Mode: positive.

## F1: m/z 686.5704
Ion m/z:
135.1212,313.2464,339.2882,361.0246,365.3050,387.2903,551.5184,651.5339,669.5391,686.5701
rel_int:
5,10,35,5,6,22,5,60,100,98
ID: Composition C43H76NO5+; not identified further. Confidence 1.00. Observed at 469 s.
Peak formulas, by exact mass: 686.5701 C43H76NO5+ precursor; 651.5339 C43H71O4+ loss of H2O + NH3; 551.5184 C39H67O+ loss of C4H9NO4; 387.2903 C25H39O3+; 365.3050 C23H41O3+; 339.2882 C21H39O3+

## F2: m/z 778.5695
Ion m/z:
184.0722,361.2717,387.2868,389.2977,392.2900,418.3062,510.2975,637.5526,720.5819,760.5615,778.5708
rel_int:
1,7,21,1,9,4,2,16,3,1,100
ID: Composition C45H81NO7P+; not identified further. Observed at 448 s.

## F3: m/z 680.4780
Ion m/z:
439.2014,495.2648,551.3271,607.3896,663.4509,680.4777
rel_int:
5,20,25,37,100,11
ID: [M+NH4]+ of C42H63O4P; probably Tris(2,4-di-tert-butylphenyl)phosphate, CC(C)(C)c1ccc(OP(=O)(Oc2ccc(C(C)(C)C)cc2C(C)(C)C)Oc2ccc(C(C)(C)C)cc2C(C)(C)C)c(C(C)(C)C)c1 or a near isomer. Confidence 0.78. Observed at 461 s.
Candidates for C42H63O4P [M+NH4]+, with the chance of each: Tris(2,4-di-tert-butylphenyl)phosphate, CC(C)(C)c1ccc(OP(=O)(Oc2ccc(C(C)(C)C)cc2C(C)(C)C)Oc2ccc(C(C)(C)C)cc2C(C)(C)C)c(C(C)(C)C)c1 0.36; tris(3,5-ditert-butylphenyl) phosphate, CC(C)(C)c1cc(OP(=O)(Oc2cc(C(C)(C)C)cc(C(C)(C)C)c2)Oc2cc(C(C)(C)C)cc(C(C)(C)C)c2)cc(C(C)(C)C)c1 0.04; something else 0.60
Peak formulas, by exact mass: 680.4777 C42H67NO4P+ precursor; 663.4509 C42H64O4P+ loss of NH3; 607.3896 C38H56O4P+ loss of C4H11N; 551.3271 C34H48O4P+ loss of C8H19N; 495.2648 C30H40O4P+ loss of C12H27N; 439.2014 C26H32O4P+

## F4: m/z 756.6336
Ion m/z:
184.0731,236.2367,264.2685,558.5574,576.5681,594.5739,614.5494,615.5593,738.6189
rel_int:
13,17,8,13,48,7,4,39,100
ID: Composition C44H86NO8+; not identified further. Confidence 1.00. Observed at 448 s.
Peak formulas, by exact mass: 615.5593 C37H75O6+ loss of C7H11NO2; 576.5681 C42H72+•; 264.2685 C18H34N+; 236.2367 C16H30N+; 184.0731 C9H12O4+•

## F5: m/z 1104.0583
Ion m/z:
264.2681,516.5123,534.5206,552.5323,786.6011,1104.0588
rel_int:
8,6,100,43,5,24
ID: Best ion formula, uncertain: C70H139N2O6+. Some main peaks are unassigned, so the spectrum may be mixed. Observed at 437 s.

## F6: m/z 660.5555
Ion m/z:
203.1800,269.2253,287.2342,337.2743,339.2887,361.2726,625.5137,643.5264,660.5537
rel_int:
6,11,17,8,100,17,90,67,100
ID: Ion C41H74NO5+, likely [M+NH4]+ of C41H70O5; structure open. Observed at 466 s.

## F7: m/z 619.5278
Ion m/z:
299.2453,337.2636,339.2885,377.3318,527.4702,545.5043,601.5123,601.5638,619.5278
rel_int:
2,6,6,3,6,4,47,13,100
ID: Composition C39H71O5+; not identified further. This scan alone may not settle the call. Observed at 468 s.

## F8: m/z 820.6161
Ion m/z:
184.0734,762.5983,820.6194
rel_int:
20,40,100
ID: Ion C48H87NO7P+, likely [M+H]+ of C48H86NO7P; structure open. Likely class: Glycerophospholipids. Confidence 0.83. Observed at 445 s.
Peak formulas, by exact mass: 820.6194 C48H87NO7P+ precursor; 762.5983 C46H83O6P+•; 184.0734 C5H15NO4P+

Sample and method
Sample origin: Homo sapiens
Treatment: before aromatase inhibitor therapy
Time: baseline
Method: positive mode
Material: serum
Clinical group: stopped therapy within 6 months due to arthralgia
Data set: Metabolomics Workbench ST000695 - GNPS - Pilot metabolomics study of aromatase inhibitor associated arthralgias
